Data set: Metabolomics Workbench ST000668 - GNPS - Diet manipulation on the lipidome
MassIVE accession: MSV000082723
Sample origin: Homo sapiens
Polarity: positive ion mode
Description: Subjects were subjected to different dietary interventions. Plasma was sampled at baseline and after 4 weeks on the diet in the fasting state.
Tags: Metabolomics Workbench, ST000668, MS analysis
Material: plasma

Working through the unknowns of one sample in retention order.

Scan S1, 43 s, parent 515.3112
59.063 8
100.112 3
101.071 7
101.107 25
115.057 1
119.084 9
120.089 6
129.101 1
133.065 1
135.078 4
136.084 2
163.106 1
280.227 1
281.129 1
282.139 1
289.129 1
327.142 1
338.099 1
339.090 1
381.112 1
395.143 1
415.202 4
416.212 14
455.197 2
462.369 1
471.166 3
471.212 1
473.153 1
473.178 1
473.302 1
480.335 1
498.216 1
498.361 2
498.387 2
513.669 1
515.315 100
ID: Low-mass fragments fit 101.107 C5H13N2+, 101.071 C4H9N2O+, 100.112 C6H14N+.

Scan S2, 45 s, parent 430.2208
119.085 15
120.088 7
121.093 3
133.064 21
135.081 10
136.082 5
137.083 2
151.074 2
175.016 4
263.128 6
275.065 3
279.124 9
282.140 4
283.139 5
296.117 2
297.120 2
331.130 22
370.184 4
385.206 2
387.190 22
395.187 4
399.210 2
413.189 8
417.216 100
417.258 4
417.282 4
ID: Low-mass fragments fit 135.081 C9H11O+, 119.085 C9H11+.

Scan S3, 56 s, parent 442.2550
119.085 24 C9H11+
129.054 1
133.064 2 C9H9O+
135.080 4 C9H11O+
159.117 1
199.111 1
207.101 1 C12H15O3+
217.122 1 C14H17O2+
247.133 2 C15H19O3+ loss of C11H17NO2
263.127 10 C15H19O4+ loss of C11H17NO
397.199 31 C24H29O5+ loss of C2H7N
425.312 1
442.258 100 C26H36NO5+ (precursor)
ID: Best ion formula, uncertain: C26H36NO5+. Estimated probability 0.56.

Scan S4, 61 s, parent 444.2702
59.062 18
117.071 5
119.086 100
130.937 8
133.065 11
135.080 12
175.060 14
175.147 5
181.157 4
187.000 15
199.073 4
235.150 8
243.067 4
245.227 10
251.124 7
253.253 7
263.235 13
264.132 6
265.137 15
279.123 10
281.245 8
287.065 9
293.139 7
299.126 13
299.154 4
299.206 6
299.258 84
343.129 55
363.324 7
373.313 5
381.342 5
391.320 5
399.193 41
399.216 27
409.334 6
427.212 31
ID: Low-mass fragments fit 119.086 C9H11+, 117.071 C9H9+.

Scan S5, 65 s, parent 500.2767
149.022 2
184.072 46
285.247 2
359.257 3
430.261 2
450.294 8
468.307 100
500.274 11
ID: Candidate ion formulas, none certain: C24H42N3O6S+, score 0.20.

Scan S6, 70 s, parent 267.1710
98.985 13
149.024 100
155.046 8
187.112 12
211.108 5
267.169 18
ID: Best ion formula, uncertain: C12H28O4P+. Much of the strong signal is not assigned to this ion.

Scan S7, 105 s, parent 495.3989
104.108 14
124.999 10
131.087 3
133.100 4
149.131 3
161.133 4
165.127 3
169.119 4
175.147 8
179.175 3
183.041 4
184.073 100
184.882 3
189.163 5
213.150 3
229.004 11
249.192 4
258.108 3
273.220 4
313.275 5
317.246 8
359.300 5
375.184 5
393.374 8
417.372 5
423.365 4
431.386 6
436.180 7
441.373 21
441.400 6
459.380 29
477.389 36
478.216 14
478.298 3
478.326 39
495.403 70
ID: Neutral losses: H2O to 477.389, 2 H2O to 459.380. Low-mass fragments fit 104.108 C5H14NO+.

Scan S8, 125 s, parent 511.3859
104.108 9 C5H14NO+
105.111 2
125.000 5 C2H6O4P+
184.074 100 C5H15NO4P+
185.076 12
327.289 4 C20H39O3+ loss of C5H17N2O3P
328.292 2
455.135 3
492.343 14
493.347 19
509.726 3
ID: Ion C25H56N2O6P+, likely [M+NH4]+ of C25H52NO6P; structure open. Likely class: Glycerophospholipids. Estimated probability 0.74.

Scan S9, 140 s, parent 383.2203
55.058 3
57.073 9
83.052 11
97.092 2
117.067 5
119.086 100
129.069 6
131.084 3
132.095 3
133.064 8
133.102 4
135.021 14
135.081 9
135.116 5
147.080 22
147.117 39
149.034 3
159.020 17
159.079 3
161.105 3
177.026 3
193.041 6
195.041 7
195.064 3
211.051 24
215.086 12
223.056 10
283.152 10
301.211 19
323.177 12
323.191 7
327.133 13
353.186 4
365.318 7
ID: Low-mass fragments fit 147.117 C11H15+, 119.086 C9H11+.

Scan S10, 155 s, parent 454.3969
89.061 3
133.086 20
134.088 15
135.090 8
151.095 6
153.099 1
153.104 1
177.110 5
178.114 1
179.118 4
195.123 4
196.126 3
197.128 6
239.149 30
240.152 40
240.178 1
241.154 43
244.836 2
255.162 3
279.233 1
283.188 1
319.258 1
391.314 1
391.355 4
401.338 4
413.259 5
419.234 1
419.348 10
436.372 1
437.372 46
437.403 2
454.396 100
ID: Neutral losses: NH3 to 437.372. Candidate ion formulas, none certain: C26H52N3O3+, score 0.71. If right, neutral C26H51N3O3, [M+H]+. Under C26H52N3O3+: main product ions: 437.372 C26H49N2O3+, 241.154 C12H21N2O3+, 197.128 C10H17N2O2+, 179.118 C10H15N2O+.

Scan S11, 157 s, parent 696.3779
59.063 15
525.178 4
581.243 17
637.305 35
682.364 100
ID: Neutral losses: C3H9N to 637.305. Candidate ion formulas, none certain: C32H58NO15+, score 0.22.

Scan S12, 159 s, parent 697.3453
525.177 5
581.240 23
637.303 100 C39H43NO7+•
659.283 12
675.258 3
695.355 63
ID: [M+H]+ of C41H48N2O8; best candidate, uncertain: Thalicarpine, COc1cc(CC2c3cc(OC)c(OC)cc3CCN2C)c(Oc2cc3c(cc2OC)-c2c(OC)c(OC)cc4c2C(C3)N(C)CC4)cc1OC. Estimated probability 0.51.
Ranked candidates for C41H48N2O8 [M+H]+: Thalicarpine, COc1cc(CC2c3cc(OC)c(OC)cc3CCN2C)c(Oc2cc3c(cc2OC)-c2c(OC)c(OC)cc4c2C(C3)N(C)CC4)cc1OC, p=0.51 | none of these, p=0.49

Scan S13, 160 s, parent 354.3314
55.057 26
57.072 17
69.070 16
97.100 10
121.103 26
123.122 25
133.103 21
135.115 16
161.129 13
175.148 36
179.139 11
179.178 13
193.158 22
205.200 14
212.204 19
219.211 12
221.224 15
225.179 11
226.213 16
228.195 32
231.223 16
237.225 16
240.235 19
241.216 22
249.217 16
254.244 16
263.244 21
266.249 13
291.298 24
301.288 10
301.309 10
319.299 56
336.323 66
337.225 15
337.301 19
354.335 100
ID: Neutral losses: H2O to 336.323. Low-mass fragments fit 97.100 C7H13+, 69.070 C5H9+.

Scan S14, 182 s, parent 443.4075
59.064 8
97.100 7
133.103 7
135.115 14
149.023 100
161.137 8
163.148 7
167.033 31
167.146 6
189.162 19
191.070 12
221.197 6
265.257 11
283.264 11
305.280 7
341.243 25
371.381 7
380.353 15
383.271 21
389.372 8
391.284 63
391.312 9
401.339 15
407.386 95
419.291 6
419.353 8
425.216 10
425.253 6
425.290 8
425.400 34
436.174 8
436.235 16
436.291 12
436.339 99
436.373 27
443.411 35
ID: Best ion formula, uncertain: C27H55O4+.

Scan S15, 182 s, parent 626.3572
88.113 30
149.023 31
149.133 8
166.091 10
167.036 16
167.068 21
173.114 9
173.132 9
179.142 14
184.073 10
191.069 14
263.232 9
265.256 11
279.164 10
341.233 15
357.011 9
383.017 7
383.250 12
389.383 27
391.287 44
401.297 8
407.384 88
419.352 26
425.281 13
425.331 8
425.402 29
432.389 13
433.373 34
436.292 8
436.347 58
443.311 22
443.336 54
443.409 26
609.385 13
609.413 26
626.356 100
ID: Low-mass fragments fit 173.132 C13H17+, 149.133 C11H17+.

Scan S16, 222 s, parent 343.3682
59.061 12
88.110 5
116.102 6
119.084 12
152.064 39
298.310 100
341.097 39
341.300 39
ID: Neutral losses: C2H7N to 298.310. Low-mass fragments fit 59.061 C2H7N2+.
